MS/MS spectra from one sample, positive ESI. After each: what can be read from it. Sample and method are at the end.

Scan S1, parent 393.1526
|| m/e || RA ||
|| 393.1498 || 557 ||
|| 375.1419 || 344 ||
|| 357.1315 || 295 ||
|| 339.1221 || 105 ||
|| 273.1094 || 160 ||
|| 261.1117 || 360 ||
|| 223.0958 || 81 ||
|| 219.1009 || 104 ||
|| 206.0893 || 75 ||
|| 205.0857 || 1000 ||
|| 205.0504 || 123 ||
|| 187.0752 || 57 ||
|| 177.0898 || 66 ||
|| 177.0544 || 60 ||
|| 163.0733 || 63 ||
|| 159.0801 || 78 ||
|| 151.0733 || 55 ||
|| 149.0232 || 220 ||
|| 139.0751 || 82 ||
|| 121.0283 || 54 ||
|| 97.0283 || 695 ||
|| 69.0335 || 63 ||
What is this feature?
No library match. Tentative formulas, best first: C19H22N4NaO4+ 0.27; C14H26N4O7P+ 0.16. Precursor loses H2O to 375.1419, 2 H2O to 357.1315, 3 H2O to 339.1221, C5H8O4 to 261.1117. Fragments with one fitting formula: 97.0283 C5H5O2+, 69.0335 C4H5O+. Eluted at 3.5 min.

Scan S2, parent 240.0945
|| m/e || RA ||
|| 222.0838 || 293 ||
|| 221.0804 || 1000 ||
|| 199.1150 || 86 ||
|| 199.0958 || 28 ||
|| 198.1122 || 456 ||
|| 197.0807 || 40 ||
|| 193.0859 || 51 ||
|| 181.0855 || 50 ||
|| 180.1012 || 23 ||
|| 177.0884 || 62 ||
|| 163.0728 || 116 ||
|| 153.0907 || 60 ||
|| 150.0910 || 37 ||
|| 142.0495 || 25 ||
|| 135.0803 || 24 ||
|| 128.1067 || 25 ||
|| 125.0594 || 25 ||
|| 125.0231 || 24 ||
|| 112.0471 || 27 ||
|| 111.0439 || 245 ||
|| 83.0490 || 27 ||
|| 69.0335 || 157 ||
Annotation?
C12H15O5+; most likely C12H14O5 as [M+H]+. No structure assigned. The selected precursor is its M+1 isotope peak. Confidence 0.92. Eluted at 3.4 min.

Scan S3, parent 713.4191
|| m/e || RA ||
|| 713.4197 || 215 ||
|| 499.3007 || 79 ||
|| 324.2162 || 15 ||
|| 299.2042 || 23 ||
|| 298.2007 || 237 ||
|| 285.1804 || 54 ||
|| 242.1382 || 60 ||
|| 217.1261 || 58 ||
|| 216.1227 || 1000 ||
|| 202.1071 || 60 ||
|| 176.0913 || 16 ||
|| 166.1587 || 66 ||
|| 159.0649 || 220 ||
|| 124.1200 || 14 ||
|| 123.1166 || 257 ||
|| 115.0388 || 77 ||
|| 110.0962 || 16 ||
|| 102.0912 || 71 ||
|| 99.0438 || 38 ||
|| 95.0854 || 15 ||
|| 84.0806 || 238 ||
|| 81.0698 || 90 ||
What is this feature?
Best ion formula, uncertain: C36H61N2O12+. Confidence 0.67. Eluted at 3.4 min.
Peaks: 713.4197 C36H61N2O12+ (precursor) | 499.3007 C25H43N2O8+ | 298.2007 C16H28NO4+ | 285.1804 C14H25N2O4+ | 242.1382 C12H20NO4+ | 216.1227 C10H18NO4+ | 202.1071 C9H16NO4+ | 166.1587 C11H20N+ | 159.0649 C7H11O4+ | 123.1166 C9H15+ | 115.0388 C5H7O3+ | 102.0912 C5H12NO+ | 84.0806 C5H10N+ | 81.0698 C6H9+

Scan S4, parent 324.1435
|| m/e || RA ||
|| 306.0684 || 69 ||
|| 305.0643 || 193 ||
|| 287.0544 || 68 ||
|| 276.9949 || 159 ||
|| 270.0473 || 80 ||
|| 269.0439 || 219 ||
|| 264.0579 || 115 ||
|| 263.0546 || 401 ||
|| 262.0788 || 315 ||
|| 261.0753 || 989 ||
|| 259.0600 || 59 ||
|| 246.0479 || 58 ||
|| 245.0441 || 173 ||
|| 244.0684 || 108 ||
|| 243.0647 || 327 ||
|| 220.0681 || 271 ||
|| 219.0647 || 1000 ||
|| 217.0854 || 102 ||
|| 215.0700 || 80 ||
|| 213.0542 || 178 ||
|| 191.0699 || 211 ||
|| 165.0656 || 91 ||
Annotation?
Best ion formula, uncertain: C16H22NO6+. Confidence 0.68. Eluted at 3.5 min.
Peaks: 261.0753 C14H13O5+ (C2H9NO lost) | 243.0647 C14H11O4+ (C2H11NO2 lost) | 219.0647 C12H11O4+ | 217.0854 C13H13O3+ | 215.0700 C13H11O3+ | 213.0542 C13H9O3+ | 191.0699 C11H11O3+

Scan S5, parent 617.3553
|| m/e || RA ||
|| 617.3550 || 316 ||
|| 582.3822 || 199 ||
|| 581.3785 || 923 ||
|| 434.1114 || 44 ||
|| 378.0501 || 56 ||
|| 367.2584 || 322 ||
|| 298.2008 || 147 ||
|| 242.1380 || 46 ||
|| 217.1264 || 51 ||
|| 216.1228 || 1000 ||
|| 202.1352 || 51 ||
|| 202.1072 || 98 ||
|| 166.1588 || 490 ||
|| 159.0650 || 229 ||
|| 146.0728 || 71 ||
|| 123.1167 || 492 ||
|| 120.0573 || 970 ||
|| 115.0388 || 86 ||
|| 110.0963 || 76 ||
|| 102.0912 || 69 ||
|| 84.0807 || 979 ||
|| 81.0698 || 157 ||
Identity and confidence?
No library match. No confident formula. Precursor loses HCl to 581.3785. Fragments with one fitting formula: 166.1588 C11H20N+, 159.0650 C7H11O4+, 123.1167 C9H15+, 115.0388 C5H7O3+, 110.0963 C7H12N+, 102.0912 C5H12NO+, 84.0807 C5H10N+, 81.0698 C6H9+. Eluted at 3.4 min.

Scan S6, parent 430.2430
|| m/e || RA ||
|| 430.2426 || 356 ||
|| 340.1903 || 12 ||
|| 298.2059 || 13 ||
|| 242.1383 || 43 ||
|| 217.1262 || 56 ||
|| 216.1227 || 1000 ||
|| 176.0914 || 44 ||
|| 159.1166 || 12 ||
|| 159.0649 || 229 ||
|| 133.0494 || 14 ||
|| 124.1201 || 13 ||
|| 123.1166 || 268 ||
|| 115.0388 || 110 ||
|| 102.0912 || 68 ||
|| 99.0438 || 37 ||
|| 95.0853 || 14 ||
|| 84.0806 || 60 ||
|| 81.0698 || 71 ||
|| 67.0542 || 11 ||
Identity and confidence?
[M+H]+ of C21H35NO8, probably COC(=O)CCC(=O)OCCN1C(C)(C)CC(OC(=O)CCC(=O)OC)CC1(C)C. Confidence 0.78. Eluted at 3.5 min.
Structure candidates for C21H35NO8 [M+H]+, most likely first: COC(=O)CCC(=O)OCCN1C(C)(C)CC(OC(=O)CCC(=O)OC)CC1(C)C: 0.78 | something else: 0.22
Peaks: 430.2426 C21H36NO8+ (precursor) | 242.1383 C12H20NO4+ | 216.1227 C10H18NO4+ | 176.0914 C7H14NO4+ | 159.0649 C7H11O4+ (*CCOC(=O)CCC(=O)OC) | 123.1166 C9H15+ | 115.0388 C5H7O3+ (*C(=O)CCC(=O)OC) | 102.0912 C5H12NO+ | 84.0806 C5H10N+ tetrahydropyridinium (piperidine type) | 81.0698 C6H9+

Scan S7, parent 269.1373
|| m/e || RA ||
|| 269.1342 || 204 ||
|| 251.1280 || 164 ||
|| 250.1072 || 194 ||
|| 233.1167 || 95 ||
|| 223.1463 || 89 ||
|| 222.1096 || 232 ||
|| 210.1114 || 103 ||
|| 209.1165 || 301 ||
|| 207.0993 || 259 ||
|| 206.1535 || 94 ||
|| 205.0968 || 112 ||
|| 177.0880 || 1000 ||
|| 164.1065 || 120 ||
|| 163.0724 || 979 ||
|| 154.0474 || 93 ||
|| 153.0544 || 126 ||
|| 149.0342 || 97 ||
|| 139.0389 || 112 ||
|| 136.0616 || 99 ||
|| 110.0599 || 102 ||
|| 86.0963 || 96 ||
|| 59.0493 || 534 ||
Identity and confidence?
Composition C14H21O5+; not identified further. This scan alone may not settle the call. Much of the strong signal is not assigned to this ion. Eluted at 3.4 min.

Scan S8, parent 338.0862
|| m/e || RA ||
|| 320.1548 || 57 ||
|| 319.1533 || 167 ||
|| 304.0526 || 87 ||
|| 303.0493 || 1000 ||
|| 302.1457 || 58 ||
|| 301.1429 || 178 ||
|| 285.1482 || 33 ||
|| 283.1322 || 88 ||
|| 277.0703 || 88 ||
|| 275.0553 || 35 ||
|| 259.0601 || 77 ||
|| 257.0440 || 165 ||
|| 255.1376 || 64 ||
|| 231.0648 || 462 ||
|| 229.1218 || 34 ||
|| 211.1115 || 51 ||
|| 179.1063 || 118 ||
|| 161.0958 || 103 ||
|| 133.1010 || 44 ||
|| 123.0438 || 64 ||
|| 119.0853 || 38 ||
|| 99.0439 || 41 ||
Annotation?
[M+NH4]+ of C15H12O8; a weak lead is alternarian acid, COc1cc(O)c(C(=O)O)c(-c2c(C)cc(C(=O)O)oc2=O)c1 or something close to it. Confidence 0.59. Eluted at 3.5 min.
Structure candidates for C15H12O8 [M+NH4]+, most likely first: alternarian acid, COc1cc(O)c(C(=O)O)c(-c2c(C)cc(C(=O)O)oc2=O)c1: 0.39 | COc1cc(O)cc(-c2c(C)cc(C(=O)O)oc2=O)c1C(=O)O: 0.06 | COc1cc(O)c2c(=O)oc(C(=O)O)c(C(C)=CC(=O)O)c2c1: 0.05 | COc1cc(O)c(C(=O)O)c(-c2c(C)cc(=O)oc2C(=O)O)c1: 0.03 | something else: 0.47
Peaks: 303.0493 C15H11O7+ (H2O + NH3 lost) | 277.0703 C14H13O6+ (CH3NO2 lost) | 259.0601 C14H11O5+ (CH5NO3 lost) | 257.0440 C14H9O5+ (CH7NO3 lost) | 231.0648 C13H11O4+ | 161.0958 C11H13O+ | 133.1010 C10H13+ | 123.0438 C7H7O2+ | 99.0439 C5H7O2+

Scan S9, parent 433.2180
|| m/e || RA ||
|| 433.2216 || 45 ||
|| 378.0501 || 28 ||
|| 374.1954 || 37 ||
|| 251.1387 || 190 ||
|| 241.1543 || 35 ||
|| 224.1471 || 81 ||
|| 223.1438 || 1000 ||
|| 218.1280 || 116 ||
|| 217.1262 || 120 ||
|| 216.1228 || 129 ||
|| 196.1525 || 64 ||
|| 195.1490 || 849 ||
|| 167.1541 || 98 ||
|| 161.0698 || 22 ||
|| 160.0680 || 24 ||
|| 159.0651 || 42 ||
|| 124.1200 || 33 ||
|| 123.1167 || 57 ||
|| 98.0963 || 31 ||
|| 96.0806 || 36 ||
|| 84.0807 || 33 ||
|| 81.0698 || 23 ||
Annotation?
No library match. Tentative formulas, best first: C20H37N2O4S2+ 0.27. Fragments with one fitting formula: 167.1541 C10H19N2+, 123.1167 C9H15+. Eluted at 3.4 min.

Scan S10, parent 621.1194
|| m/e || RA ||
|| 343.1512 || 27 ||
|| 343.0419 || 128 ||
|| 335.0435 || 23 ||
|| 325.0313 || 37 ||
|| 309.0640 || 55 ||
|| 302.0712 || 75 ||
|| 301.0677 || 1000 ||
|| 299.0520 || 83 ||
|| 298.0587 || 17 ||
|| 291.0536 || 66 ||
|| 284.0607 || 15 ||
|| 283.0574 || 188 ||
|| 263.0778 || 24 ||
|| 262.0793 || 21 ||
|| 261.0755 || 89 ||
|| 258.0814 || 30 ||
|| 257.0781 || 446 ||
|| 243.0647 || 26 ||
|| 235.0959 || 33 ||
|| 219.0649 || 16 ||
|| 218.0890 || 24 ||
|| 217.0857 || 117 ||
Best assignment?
Best ion formula, uncertain: C29H26NaO14+. This ion alone may not settle the call. Confidence 0.58. Eluted at 3.5 min.
Peaks: 343.0419 C15H12NaO8+ | 301.0677 C14H14NaO6+ | 299.0520 C14H12NaO6+ | 283.0574 C14H12NaO5+ | 261.0755 C14H13O5+ | 257.0781 C13H14NaO4+ | 217.0857 C13H13O3+

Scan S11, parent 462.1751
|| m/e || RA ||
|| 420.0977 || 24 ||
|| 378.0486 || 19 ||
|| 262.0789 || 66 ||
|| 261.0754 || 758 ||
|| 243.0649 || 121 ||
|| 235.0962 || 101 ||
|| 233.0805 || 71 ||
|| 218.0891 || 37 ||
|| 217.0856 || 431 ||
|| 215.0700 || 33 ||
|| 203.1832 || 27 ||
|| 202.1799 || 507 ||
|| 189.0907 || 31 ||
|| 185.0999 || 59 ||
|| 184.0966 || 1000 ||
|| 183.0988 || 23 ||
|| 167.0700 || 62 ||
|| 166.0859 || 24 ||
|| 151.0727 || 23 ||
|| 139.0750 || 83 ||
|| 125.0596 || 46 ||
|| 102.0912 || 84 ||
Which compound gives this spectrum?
C23H28NO9+; most likely C23H27NO9 as [M+H]+. No structure assigned. Confidence 0.81. Eluted at 3.5 min.
Peaks: 261.0754 C14H13O5+ | 243.0649 C14H11O4+ | 235.0962 C13H15O4+ | 233.0805 C13H13O4+ | 217.0856 C13H13O3+ | 184.0966 C9H14NO3+ | 167.0700 C9H11O3+ | 139.0750 C8H11O2+ | 125.0596 C7H9O2+ | 102.0912 C5H12NO+

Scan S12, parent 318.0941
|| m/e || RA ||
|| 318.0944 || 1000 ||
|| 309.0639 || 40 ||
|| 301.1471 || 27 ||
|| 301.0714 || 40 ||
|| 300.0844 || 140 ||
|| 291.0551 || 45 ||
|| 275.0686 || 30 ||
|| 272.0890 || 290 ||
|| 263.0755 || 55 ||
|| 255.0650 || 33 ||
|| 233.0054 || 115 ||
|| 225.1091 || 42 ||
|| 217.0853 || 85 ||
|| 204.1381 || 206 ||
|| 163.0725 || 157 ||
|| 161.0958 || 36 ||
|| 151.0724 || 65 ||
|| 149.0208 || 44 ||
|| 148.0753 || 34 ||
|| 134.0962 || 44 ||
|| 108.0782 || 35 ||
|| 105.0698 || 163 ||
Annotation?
C14H17NNaO6+; most likely C14H17NO6 as [M+Na]+. No structure assigned. Confidence 0.77. Eluted at 3.5 min.
Peaks: 318.0944 C14H17NNaO6+ (precursor) | 300.0844 C14H15NNaO5+ (H2O lost) | 272.0890 C13H15NNaO4+ (CH2O2 lost) | 263.0755 C11H14NNaO5+• | 233.0054 C9H6NaO6+ (C5H11N lost) | 217.0853 C13H13O3+ | 163.0725 C8H12NaO2+ | 161.0958 C11H13O+ | 151.0724 C7H12NaO2+ | 149.0208 C6H6NaO3+ | 148.0753 C9H10NO+ | 134.0962 C9H12N+ | 108.0782 C5H11NNa+ | 105.0698 C8H9+

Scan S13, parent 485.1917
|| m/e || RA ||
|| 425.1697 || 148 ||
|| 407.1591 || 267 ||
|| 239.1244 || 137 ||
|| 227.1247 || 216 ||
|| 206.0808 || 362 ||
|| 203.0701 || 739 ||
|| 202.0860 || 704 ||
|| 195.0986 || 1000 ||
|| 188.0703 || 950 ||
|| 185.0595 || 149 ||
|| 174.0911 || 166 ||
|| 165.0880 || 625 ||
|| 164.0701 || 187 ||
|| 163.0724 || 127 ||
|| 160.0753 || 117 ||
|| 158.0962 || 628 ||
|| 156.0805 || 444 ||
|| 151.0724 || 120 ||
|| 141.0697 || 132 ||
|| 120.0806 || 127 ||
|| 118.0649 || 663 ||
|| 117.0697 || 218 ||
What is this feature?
Best ion formula, uncertain: C25H29N2O8+. Confidence 0.51. Eluted at 3.4 min.
Structure candidates for C25H28N2O8 [M+H]+, most likely first: CC(=O)OC(c1ccccc1)C(NC(=O)C1(N)CCC(O)(c2ccccc2)C1OC(C)=O)C(=O)O: 0.17 | something else: 0.83
Peaks: 425.1697 C23H25N2O6+ (C2H4O2 lost) | 407.1591 C23H23N2O5+ (C2H6O3 lost) | 239.1244 C8H19N2O6+ | 206.0808 C11H12NO3+ | 203.0701 C12H11O3+ | 202.0860 C12H12NO2+ | 188.0703 C11H10NO2+ | 185.0595 C12H9O2+ | 174.0911 C11H12NO+ | 164.0701 C9H10NO2+ | 160.0753 C10H10NO+ | 158.0962 C11H12N+ | 156.0805 C11H10N+ | 141.0697 C11H9+ | 120.0806 C8H10N+ | 118.0649 C8H8N+ | 117.0697 C9H9+

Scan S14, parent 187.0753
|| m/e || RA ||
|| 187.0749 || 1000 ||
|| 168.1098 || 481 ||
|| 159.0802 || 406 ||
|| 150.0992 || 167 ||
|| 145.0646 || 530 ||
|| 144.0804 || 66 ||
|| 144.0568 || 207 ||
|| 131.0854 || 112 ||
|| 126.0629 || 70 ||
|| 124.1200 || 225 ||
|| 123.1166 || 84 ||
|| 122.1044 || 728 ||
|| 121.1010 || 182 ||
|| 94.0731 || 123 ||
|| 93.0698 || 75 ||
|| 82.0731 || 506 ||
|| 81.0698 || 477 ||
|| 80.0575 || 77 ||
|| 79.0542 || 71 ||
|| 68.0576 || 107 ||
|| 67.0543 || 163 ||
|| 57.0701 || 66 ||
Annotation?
Composition C12H11O2+; not identified further. This scan alone may not settle the call. Eluted at 3.5 min.

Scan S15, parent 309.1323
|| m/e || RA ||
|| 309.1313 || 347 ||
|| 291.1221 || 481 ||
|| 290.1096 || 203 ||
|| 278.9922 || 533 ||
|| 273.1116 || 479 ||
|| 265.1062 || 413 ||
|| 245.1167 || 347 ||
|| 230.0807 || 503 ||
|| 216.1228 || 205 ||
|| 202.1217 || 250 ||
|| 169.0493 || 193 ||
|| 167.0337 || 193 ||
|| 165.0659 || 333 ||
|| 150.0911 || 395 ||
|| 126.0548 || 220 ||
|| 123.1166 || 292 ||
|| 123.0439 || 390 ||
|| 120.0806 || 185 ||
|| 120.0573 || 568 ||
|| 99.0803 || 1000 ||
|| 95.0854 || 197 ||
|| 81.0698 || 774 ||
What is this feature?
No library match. No confident formula. Precursor loses H2O to 291.1221, 2 H2O to 273.1116, CH2O2 + H2O to 245.1167. Fragments with one fitting formula: 169.0493 C8H9O4+, 150.0911 C9H12NO+, 126.0548 C6H8NO2+, 123.1166 C9H15+, 123.0439 C7H7O2+, 120.0806 C8H10N+, 99.0803 C6H11O+, 95.0854 C7H11+, 81.0698 C6H9+. Eluted at 3.5 min.

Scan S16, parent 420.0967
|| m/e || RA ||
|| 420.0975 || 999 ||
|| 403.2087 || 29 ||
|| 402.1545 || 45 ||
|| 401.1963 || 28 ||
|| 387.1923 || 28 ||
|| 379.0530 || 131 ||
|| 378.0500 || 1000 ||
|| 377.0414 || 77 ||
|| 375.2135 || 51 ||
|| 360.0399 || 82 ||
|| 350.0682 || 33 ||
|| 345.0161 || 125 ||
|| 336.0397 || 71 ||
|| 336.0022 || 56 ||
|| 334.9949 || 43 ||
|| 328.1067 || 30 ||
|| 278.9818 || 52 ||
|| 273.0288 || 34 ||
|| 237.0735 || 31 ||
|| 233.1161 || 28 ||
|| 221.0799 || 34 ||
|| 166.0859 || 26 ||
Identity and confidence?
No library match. No confident formula. Precursor loses C3H6 to 378.0500. Eluted at 3.4 min.

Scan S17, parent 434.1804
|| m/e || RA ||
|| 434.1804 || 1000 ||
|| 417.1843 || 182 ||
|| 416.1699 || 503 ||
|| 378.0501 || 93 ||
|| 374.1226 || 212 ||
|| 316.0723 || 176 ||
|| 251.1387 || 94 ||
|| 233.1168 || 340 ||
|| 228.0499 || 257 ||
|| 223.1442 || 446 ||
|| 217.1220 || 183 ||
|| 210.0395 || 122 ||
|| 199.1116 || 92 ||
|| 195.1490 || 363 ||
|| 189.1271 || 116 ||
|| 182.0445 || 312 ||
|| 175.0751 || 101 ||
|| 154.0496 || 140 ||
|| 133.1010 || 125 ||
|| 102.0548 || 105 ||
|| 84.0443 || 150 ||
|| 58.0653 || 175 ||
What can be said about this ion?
C22H28NO8+; most likely C22H27NO8 as [M+H]+. No structure assigned. Confidence 0.82. Eluted at 3.5 min.
Peaks: 434.1804 C22H28NO8+ (precursor) | 416.1699 C22H26NO7+ (H2O lost) | 374.1226 C19H20NO7+ (C3H8O lost) | 316.0723 C20H12O4+• | 233.1168 C14H17O3+ | 228.0499 C9H10NO6+ | 217.1220 C14H17O2+ | 210.0395 C9H8NO5+ | 199.1116 C14H15O+ | 189.1271 C13H17O+ | 182.0445 C8H8NO4+ | 175.0751 C11H11O2+ | 154.0496 C7H8NO3+ | 133.1010 C10H13+ | 102.0548 C4H8NO2+ | 84.0443 C4H6NO+ | 58.0653 C3H8N+

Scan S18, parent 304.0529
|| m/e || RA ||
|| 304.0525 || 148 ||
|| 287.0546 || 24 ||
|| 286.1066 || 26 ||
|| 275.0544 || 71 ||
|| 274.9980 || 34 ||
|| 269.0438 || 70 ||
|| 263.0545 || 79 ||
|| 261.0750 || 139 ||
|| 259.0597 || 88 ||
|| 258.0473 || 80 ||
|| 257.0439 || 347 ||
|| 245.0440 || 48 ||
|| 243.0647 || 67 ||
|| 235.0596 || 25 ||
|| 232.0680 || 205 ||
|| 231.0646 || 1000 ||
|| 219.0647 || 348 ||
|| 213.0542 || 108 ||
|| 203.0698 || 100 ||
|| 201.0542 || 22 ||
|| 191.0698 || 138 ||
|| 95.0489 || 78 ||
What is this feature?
Best ion formula, uncertain: C15H11O7+. The selected precursor is its M+1 isotope peak. Confidence 0.58. Eluted at 3.5 min.

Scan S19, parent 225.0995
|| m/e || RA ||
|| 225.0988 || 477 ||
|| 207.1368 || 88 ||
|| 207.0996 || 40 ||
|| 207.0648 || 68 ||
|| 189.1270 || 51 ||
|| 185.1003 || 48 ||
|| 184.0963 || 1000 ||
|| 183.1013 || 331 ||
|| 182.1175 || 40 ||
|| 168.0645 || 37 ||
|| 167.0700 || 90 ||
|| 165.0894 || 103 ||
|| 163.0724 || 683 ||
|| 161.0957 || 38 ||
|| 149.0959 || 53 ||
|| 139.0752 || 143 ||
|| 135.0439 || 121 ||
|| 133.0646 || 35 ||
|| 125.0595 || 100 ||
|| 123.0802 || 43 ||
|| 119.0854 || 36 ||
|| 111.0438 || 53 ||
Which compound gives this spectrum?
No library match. No confident formula. Fragments with one fitting formula: 149.0959 C10H13O+. Eluted at 3.4 min.

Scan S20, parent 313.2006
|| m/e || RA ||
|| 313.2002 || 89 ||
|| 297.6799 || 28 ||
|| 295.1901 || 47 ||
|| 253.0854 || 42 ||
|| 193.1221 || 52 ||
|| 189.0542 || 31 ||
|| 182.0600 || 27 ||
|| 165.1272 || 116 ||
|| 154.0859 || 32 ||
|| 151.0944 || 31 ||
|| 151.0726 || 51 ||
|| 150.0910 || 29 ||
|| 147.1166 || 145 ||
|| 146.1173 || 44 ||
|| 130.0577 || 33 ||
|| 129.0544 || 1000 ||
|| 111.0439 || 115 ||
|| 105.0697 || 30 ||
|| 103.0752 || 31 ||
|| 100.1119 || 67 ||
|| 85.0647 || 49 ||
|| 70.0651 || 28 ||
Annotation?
Best ion formula, uncertain: C17H29O5+. Confidence 0.90. Eluted at 3.5 min.
Peaks: 313.2002 C17H29O5+ (precursor) | 295.1901 C17H27O4+ (H2O lost) | 193.1221 C12H17O2+ | 165.1272 C11H17O+ | 147.1166 C11H15+ | 129.0544 C6H9O3+ | 111.0439 C6H7O2+ | 85.0647 C5H9O+

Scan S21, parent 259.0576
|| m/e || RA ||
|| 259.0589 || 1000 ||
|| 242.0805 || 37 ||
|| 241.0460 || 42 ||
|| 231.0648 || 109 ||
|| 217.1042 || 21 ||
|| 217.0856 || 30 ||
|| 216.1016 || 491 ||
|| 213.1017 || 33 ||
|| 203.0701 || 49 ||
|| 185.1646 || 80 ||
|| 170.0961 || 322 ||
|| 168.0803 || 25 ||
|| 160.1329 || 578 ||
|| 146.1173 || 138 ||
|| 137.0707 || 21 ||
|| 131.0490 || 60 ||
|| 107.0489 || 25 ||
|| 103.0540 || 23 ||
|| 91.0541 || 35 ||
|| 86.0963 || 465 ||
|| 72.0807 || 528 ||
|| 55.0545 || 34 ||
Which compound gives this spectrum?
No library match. No confident formula. Fragments with one fitting formula: 91.0541 C7H7+, 72.0807 C4H10N+, 55.0545 C4H7+. Eluted at 3.5 min.

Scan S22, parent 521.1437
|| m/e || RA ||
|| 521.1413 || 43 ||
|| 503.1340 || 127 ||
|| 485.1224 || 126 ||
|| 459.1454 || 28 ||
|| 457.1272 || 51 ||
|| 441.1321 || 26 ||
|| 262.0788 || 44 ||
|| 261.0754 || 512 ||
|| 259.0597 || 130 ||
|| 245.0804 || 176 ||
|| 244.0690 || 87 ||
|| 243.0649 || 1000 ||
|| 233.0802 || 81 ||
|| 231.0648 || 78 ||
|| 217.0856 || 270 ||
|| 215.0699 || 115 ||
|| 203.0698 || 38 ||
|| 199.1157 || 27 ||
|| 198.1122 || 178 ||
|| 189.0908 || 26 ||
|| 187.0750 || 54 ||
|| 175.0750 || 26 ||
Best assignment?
Best ion formula, uncertain: C28H25O10+. Confidence 0.81. Eluted at 3.5 min.
Peaks: 521.1413 C28H25O10+ (precursor) | 503.1340 C28H23O9+ (H2O lost) | 485.1224 C28H21O8+ (2 H2O lost) | 457.1272 C27H21O7+ (CH2O2 + H2O lost) | 261.0754 C14H13O5+ | 259.0597 C14H11O5+ | 245.0804 C14H13O4+ | 243.0649 C14H11O4+ | 233.0802 C13H13O4+ | 231.0648 C13H11O4+ | 217.0856 C13H13O3+ | 215.0699 C13H11O3+ | 187.0750 C12H11O2+

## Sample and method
Mass spectrometer: Q Exactive
Sample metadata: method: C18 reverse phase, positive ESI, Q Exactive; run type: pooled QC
Study: Chemical and Genetic Fungal Diversity
Tags: LCMS, ALTERNARIA
MassIVE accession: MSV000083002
